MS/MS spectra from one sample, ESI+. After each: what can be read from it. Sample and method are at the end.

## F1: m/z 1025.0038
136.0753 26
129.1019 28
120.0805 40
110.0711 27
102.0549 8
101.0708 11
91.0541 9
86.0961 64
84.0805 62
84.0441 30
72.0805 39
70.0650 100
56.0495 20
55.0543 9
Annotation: Small ions: 120.0805 C8H10N+, 102.0549 C4H8NO2+, 101.0708 C4H9N2O+, 91.0541 C7H7+, 86.0961 C5H12N+, 84.0805 C5H10N+, 84.0441 C4H6NO+, 72.0805 C4H10N+, 70.0650 C4H8N+, 56.0495 C3H6N+, 55.0543 C4H7+. Possible markers: 120.0805 (phenylalanine immonium), 86.0961 (leucine or isoleucine immonium), 84.0805 (lysine or pipecolate immonium). tR 346 s.

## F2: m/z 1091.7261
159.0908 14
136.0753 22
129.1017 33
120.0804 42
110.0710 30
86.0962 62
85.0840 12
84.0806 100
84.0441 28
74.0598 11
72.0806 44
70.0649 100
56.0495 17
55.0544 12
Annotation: Small ions: 159.0908 C10H11N2+, 120.0804 C8H10N+, 86.0962 C5H12N+, 84.0806 C5H10N+, 84.0441 C4H6NO+, 74.0598 C3H8NO+, 72.0806 C4H10N+, 70.0649 C4H8N+, 56.0495 C3H6N+, 55.0544 C4H7+. Possible markers: 120.0804 (phenylalanine immonium), 86.0962 (leucine or isoleucine immonium), 84.0806 (lysine or pipecolate immonium). tR 346 s.

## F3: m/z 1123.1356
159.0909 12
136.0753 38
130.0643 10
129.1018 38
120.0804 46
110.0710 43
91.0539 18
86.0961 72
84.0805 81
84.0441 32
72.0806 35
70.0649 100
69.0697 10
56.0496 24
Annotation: Small ions: 159.0909 C10H11N2+, 130.0643 C9H8N+, 120.0804 C8H10N+, 91.0539 C7H7+, 86.0961 C5H12N+, 84.0805 C5H10N+, 84.0441 C4H6NO+, 72.0806 C4H10N+, 70.0649 C4H8N+, 69.0697 C5H9+, 56.0496 C3H6N+. Possible markers: 120.0804 (phenylalanine immonium), 91.0539 (benzyl or tropylium), 86.0961 (leucine or isoleucine immonium). tR 346 s.

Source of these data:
Source: Mus musculus
Mass spectrometer: Q Exactive
Method: Q Exactive
Material: feces
Strain: C57BL/6J
Title: Hyperglycemic Gut Antibiotic Resilience
Keywords: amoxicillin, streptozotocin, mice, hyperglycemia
